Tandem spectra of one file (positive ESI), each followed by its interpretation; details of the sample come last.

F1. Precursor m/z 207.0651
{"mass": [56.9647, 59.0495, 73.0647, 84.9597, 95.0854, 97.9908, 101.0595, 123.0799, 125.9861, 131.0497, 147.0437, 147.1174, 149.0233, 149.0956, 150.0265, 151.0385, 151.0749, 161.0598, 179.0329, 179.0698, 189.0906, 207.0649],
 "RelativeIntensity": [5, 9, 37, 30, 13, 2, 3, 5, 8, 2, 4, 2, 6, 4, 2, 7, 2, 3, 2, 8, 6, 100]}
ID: Ion formula C11H11O4+; adduct and structure open. It comes off at 7.9 min.

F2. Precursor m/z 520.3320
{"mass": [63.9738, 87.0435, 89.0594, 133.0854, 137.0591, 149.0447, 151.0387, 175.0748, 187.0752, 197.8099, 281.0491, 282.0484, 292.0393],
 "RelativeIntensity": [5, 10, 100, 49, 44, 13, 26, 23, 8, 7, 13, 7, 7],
 "ion": ["", "C4H7O2+", "C4H9O2+ (*CCOCCO)", "C6H13O3+ (*CCOCCOCCO)", "C8H9O2+", "C5H9O5+", "C8H7O3+", "C11H11O2+", "C12H11O2+", "", "", "", ""]}
ID: [M+NH4]+ of C22H46O12, probably undecaethylene glycol, OCCOCCOCCOCCOCCOCCOCCOCCOCCOCCOCCO. Class: Organooxygen compounds. It comes off at 7.7 min.
Structure candidates for C22H46O12 [M+NH4]+, most likely first: undecaethylene glycol, OCCOCCOCCOCCOCCOCCOCCOCCOCCOCCOCCO (87%); something else (13%)

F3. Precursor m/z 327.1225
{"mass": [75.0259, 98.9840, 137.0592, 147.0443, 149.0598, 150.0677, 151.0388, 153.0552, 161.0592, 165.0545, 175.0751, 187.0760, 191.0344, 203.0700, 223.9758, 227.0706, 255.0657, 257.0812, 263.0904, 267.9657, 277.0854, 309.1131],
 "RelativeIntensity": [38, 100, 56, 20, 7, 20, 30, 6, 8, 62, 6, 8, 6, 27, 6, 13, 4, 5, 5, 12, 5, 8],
 "ion": ["", "", "C8H9O2+", "C9H7O2+", "C9H9O2+", "", "C8H7O3+", "C8H9O3+", "C10H9O2+", "C9H9O3+", "C11H11O2+", "C12H11O2+", "C10H7O4+", "C12H11O3+", "", "C14H11O3+", "C15H11O4+ loss of C4H8O", "C15H13O4+ loss of C4H6O", "C14H15O5+ loss of C5H4", "", "C18H13O3+ loss of CH6O2", "C19H17O4+ loss of H2O"]}
ID: Best ion formula, uncertain: C19H19O5+. It comes off at 7.9 min.

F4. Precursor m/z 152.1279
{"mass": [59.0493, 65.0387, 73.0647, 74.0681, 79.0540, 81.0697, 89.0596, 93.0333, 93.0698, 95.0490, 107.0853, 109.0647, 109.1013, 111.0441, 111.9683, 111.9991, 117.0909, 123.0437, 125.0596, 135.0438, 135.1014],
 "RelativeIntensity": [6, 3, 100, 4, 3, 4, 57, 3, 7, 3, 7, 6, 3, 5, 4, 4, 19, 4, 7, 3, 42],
 "ion": ["C3H7O+ loss of C3H11NO2", "", "C4H9O+ loss of C2H9NO2", "", "", "", "C4H9O2+ loss of C2H9NO", "", "", "", "", "", "", "", "", "", "C6H13O2+ loss of H2O + NH3", "", "", "", "C6H15O3+ loss of NH3"]}
ID: [M+NH4]+ of C6H14O3; best candidate, uncertain: 2-(2-Ethoxyethoxy)ethanol, CCOCCOCCO. Class: Organooxygen compounds. It comes off at 7.9 min.
Structure candidates for C6H14O3 [M+NH4]+, most likely first: 2-(2-Ethoxyethoxy)ethanol, CCOCCOCCO (50%); something else (50%)

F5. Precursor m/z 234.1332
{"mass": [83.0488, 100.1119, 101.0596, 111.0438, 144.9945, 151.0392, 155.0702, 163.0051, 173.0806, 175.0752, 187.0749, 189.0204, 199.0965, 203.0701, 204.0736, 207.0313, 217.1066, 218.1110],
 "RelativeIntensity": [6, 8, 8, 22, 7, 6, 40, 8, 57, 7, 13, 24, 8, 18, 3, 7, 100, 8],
 "ion": ["C5H7O+", "", "C5H9O2+", "C6H7O2+", "", "", "C8H11O3+ loss of C2H9NO2", "", "C8H13O4+ loss of C2H7NO", "", "", "", "C10H15O4+ loss of H2O + NH3", "", "", "", "C10H17O5+ loss of NH3", ""]}
ID: [M+NH4]+ of C10H16O5; best candidate, uncertain: Lactone G (AA-DEG), O=C1CCCCC(=O)OCCOCCO1. It comes off at 7.7 min.
Structure candidates for C10H16O5 [M+NH4]+, most likely first: Lactone G (AA-DEG), O=C1CCCCC(=O)OCCOCCO1 (52%); something else (48%)

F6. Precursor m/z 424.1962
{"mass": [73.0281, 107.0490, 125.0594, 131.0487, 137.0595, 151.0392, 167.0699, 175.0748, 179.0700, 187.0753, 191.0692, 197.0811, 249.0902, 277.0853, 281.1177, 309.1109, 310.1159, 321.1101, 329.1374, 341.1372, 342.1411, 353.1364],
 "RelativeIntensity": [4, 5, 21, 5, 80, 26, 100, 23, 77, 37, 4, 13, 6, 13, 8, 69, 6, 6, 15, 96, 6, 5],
 "ion": ["C3H5O2+", "C7H7O+", "C7H9O2+", "C9H7O+", "C8H9O2+", "C8H7O3+", "C9H11O3+", "C11H11O2+", "C10H11O3+", "C12H11O2+", "C11H11O3+", "C10H13O4+", "", "C18H13O3+", "C18H17O3+", "C19H17O4+", "", "C20H17O4+", "C19H21O5+ loss of C2H9NO3", "C20H21O5+ loss of CH9NO3", "", "C21H21O5+ loss of H9NO3"]}
ID: Best ion formula, uncertain: C21H30NO8+. It comes off at 7.6 min.

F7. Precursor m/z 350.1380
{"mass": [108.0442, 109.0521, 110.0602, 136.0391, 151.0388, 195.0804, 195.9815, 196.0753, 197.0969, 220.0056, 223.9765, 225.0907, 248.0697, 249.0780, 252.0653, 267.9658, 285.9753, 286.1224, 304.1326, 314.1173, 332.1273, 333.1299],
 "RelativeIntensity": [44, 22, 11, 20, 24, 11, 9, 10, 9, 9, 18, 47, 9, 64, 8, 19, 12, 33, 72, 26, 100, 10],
 "ion": ["C6H6NO+", "", "C6H8NO+", "C7H6NO2+", "C8H7O3+", "C14H11O+", "", "C13H10NO+", "C14H13O+", "", "", "C15H13O2+", "C16H10NO2+", "", "C15H10NO3+ loss of C6H10O", "", "", "C20H16NO+ loss of CH2O2 + H2O", "C20H18NO2+ loss of CH2O2", "C21H16NO2+ loss of 2 H2O", "C21H18NO3+ loss of H2O", ""]}
ID: Best ion formula, uncertain: C21H20NO4+. It comes off at 7.8 min.

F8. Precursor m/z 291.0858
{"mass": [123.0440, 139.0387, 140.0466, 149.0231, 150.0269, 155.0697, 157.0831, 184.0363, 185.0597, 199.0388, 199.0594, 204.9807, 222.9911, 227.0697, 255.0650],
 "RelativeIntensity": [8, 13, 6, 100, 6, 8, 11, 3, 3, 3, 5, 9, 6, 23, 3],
 "ion": ["C7H7O2+", "C7H7O3+", "", "C8H5O3+", "", "C8H11O3+", "", "", "", "", "C9H11O5+ loss of C6H4O", "", "", "C14H11O3+ loss of CH2O2 + H2O", ""]}
ID: Best ion formula, uncertain: C15H15O6+. It comes off at 7.6 min.

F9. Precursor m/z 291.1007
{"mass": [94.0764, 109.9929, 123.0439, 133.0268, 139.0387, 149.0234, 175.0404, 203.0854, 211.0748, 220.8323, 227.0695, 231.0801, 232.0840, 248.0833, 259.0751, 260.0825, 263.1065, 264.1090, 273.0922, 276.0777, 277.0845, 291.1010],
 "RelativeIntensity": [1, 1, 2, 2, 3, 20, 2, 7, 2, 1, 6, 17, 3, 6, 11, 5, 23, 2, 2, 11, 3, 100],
 "ion": ["", "", "C7H7O2+", "C8H5O2+", "C7H7O3+", "C8H5O3+", "", "C16H11+ loss of C3H4O3", "C14H11O2+ loss of C5H4O", "", "C14H11O3+ loss of C5H4", "C17H11O+ loss of C2H4O2", "", "", "C18H11O2+ loss of CH4O", "", "C18H15O2+ loss of CO", "", "C19H13O2+ loss of H2O", "", "C18H13O3+ loss of CH2", "C19H15O3+ (precursor)"]}
ID: Best ion formula, uncertain: C19H15O3+. It comes off at 8.0 min.
Structure candidates for C19H16O4 [M+H-H2O]+, most likely first: 2-(2-hydroxyphenyl)-3-methoxy-5-phenylbenzene-1,4-diol, COc1c(O)c(-c2ccccc2)cc(O)c1-c1ccccc1O (30%); 5-(4-hydroxyphenyl)-4-methoxy-2-phenylbenzene-1,3-diol, COc1c(-c2ccc(O)cc2)cc(O)c(-c2ccccc2)c1O (5%); something else (65%)

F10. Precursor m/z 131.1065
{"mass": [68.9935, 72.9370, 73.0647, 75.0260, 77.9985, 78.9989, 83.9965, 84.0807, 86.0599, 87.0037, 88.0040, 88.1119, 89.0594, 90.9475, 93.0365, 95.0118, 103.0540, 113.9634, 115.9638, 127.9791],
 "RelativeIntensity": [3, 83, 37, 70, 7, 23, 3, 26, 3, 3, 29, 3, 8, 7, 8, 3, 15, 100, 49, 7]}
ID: Small ions: 89.0594 C4H9O2+, 84.0807 C5H10N+. Commonly read as 84.0807 (lysine or pipecolate immonium), though other structures fit. No confident formula. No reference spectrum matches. It comes off at 7.8 min.

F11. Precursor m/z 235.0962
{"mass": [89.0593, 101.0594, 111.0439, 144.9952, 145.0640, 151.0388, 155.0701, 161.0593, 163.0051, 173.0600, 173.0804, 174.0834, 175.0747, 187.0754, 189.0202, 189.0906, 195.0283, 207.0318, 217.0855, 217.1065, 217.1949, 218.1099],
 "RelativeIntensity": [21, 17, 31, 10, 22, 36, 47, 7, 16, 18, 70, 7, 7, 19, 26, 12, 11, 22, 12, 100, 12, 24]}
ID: C13H15O4+; most likely C13H14O4 as [M+H]+. No structure assigned. It comes off at 7.8 min.

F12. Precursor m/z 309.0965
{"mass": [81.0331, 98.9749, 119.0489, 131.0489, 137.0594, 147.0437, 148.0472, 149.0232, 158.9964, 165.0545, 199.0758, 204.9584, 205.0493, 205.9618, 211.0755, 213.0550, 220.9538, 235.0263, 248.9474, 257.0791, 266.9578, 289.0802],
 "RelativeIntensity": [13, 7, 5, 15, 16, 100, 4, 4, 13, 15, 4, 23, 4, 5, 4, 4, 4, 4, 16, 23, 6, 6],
 "ion": ["C5H5O+", "", "C8H7O+", "C9H7O+", "C8H9O2+", "C9H7O2+", "", "C8H5O3+", "", "C9H9O3+", "C13H11O2+", "", "", "", "", "", "", "", "", "", "", ""]}
ID: C15H17O7+; most likely C15H16O7 as [M+H]+. No structure assigned. It comes off at 7.7 min.

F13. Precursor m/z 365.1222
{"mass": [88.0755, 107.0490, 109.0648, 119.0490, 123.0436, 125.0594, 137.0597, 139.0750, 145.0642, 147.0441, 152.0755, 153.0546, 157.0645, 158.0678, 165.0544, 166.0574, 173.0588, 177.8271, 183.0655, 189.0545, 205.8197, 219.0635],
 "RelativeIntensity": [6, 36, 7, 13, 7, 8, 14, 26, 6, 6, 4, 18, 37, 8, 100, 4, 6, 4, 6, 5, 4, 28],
 "ion": ["", "C7H7O+", "C7H9O+", "C8H7O+", "C7H7O2+", "C7H9O2+", "C8H9O2+", "C8H11O2+", "C10H9O+", "C9H7O2+", "", "C8H9O3+", "C11H9O+", "", "C9H9O3+", "", "C11H9O2+", "", "C9H11O4+", "C11H9O3+", "", "C12H11O4+"]}
ID: Best ion formula, uncertain: C18H21O8+. It comes off at 7.7 min.

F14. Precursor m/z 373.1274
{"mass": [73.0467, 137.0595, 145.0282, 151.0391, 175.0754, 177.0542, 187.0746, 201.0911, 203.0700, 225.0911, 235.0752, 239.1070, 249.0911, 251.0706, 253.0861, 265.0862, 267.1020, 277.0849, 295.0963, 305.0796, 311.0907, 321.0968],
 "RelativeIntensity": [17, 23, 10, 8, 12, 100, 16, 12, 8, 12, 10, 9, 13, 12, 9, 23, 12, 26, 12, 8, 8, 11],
 "ion": ["", "C8H9O2+", "C9H5O2+", "C8H7O3+", "C11H11O2+", "C10H9O3+", "C12H11O2+", "C13H13O2+", "C12H11O3+", "C15H13O2+", "C16H11O2+", "C16H15O2+", "C17H13O2+", "C16H11O3+", "C16H13O3+", "C17H13O3+", "C17H15O3+", "C18H13O3+ loss of C2H8O4", "C18H15O4+ loss of C2H6O3", "C19H13O4+ loss of CH8O3", "C18H15O5+ loss of C2H6O2", "C16H17O7+ loss of C4H4"]}
ID: Best ion formula, uncertain: C20H21O7+. It comes off at 7.8 min.

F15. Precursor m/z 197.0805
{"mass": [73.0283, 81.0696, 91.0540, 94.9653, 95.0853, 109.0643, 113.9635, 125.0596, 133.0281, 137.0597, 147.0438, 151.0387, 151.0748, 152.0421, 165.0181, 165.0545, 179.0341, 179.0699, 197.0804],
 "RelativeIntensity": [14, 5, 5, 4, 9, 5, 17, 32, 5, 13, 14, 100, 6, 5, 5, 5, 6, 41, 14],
 "ion": ["C3H5O2+", "C6H9+", "C7H7+", "", "C7H11+", "C7H9O+ loss of C3H4O3", "", "C7H9O2+ loss of C3H4O2", "C8H5O2+ loss of C2H8O2", "C8H9O2+ loss of C2H4O2", "C9H7O2+ loss of CH6O2", "C8H7O3+ loss of C2H6O", "C9H11O2+ loss of CH2O2", "", "", "C9H9O3+ loss of CH4O", "", "C10H11O3+ loss of H2O", "C10H13O4+ (precursor)"]}
ID: [M+H]+ of C10H12O4; best candidate, uncertain: beta-Hydroxypropiovanillone, COc1cc(C(=O)CCO)ccc1O. It comes off at 7.9 min.
Structure candidates for C10H12O4 [M+H]+, most likely first: beta-Hydroxypropiovanillone, COc1cc(C(=O)CCO)ccc1O (63%); 2,4'-dihydroxy-3'-methoxypropiophenone, COc1cc(C(=O)C(C)O)ccc1O (3%); something else (34%)

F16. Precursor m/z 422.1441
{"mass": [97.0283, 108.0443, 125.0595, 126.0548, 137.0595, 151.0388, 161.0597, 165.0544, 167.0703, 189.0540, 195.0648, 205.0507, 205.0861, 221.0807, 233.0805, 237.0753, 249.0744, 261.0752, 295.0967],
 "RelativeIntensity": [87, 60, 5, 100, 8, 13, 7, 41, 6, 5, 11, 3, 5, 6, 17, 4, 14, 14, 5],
 "ion": ["C5H5O2+", "C6H6NO+", "C7H9O2+", "C6H8NO2+", "C8H9O2+", "C8H7O3+", "C10H9O2+", "C9H9O3+", "C9H11O3+", "C11H9O3+", "C10H11O4+", "", "C12H13O3+", "C12H13O4+", "C13H13O4+", "C12H13O5+", "C13H13O5+", "C14H13O5+", "C18H15O4+"]}
ID: Best ion formula, uncertain: C20H24NO9+. It comes off at 7.9 min.

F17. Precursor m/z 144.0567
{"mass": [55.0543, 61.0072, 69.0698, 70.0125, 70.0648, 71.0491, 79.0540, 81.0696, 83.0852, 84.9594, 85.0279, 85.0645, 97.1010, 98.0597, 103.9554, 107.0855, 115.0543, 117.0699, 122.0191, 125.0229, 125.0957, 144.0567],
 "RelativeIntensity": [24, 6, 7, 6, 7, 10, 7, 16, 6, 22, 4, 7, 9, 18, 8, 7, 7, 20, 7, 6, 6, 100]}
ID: Small ions: 115.0543 C9H7+, 83.0852 C6H11+, 81.0696 C6H9+, 79.0540 C6H7+, 70.0648 C4H8N+, 69.0698 C5H9+, 55.0543 C4H7+. Commonly read as 70.0648 (proline immonium), though other structures fit. No confident formula. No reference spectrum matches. It comes off at 8.0 min.

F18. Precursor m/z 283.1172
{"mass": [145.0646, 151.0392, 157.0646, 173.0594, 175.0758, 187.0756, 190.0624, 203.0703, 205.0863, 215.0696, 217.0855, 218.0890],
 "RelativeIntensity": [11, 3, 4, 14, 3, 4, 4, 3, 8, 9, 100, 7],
 "ion": ["C10H9O+", "", "", "C11H9O2+", "", "C12H11O2+ loss of C2H8O4", "", "", "C12H13O3+ loss of C2H6O3", "C13H11O3+ loss of CH8O3", "C13H13O3+ loss of CH6O3", ""]}
ID: C14H19O6+; most likely C14H18O6 as [M+H]+. No structure assigned. It comes off at 7.8 min.

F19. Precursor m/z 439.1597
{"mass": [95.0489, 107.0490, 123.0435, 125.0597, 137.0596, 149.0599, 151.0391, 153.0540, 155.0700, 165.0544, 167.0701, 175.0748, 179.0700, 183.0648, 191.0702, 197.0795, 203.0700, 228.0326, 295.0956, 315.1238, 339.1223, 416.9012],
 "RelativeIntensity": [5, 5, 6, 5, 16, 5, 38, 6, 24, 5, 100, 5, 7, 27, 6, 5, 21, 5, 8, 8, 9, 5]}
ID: Ranked ion formulas (unconfirmed): C21H27O10+ (97% of fragment height). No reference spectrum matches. It comes off at 7.8 min.

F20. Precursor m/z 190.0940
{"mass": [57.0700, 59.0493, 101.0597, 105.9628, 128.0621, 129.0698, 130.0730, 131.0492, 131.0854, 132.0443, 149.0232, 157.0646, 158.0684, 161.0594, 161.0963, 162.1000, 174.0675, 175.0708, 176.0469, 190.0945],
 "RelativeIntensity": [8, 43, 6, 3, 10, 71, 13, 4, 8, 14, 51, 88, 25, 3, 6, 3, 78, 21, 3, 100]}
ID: Small ions: 59.0493 C3H7O+, 57.0700 C4H9+. No confident formula. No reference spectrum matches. It comes off at 8.0 min.

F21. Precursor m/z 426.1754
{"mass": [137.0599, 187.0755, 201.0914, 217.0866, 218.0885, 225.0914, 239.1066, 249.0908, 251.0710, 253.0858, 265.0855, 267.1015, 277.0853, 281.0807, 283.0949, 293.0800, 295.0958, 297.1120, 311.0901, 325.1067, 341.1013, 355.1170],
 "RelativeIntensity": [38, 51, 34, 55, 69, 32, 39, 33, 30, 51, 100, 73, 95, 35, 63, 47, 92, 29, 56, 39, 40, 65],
 "ion": ["C8H9O2+", "C12H11O2+", "C13H13O2+", "C13H13O3+", "", "C15H13O2+", "", "C17H13O2+", "", "", "C17H13O3+", "C17H15O3+", "C18H13O3+", "C17H13O4+", "C17H15O4+", "C18H13O4+", "C18H15O4+", "C18H17O4+", "C18H15O5+", "C19H17O5+", "C19H17O6+ loss of CH11NO3", "C20H19O6+ loss of H9NO3"]}
ID: Best ion formula, uncertain: C20H28NO9+. It comes off at 7.8 min.

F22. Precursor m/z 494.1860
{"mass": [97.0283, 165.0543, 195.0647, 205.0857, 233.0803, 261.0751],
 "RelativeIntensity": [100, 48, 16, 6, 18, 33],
 "ion": ["C5H5O2+", "C9H9O3+", "C10H11O4+", "C12H13O3+", "C13H13O4+", "C14H13O5+"]}
ID: C20H32NO13+; most likely C20H28O13 as [M+NH4]+. No structure assigned. This scan alone may not settle the call. It comes off at 7.7 min.

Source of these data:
The study covers: Bacteria, Fungi
MS platform: Q Exactive Plus
Material: wood shavings extract
Extract: 50% methanol soak
Method: reverse phase LC-MS/MS, Q Exactive Plus
Data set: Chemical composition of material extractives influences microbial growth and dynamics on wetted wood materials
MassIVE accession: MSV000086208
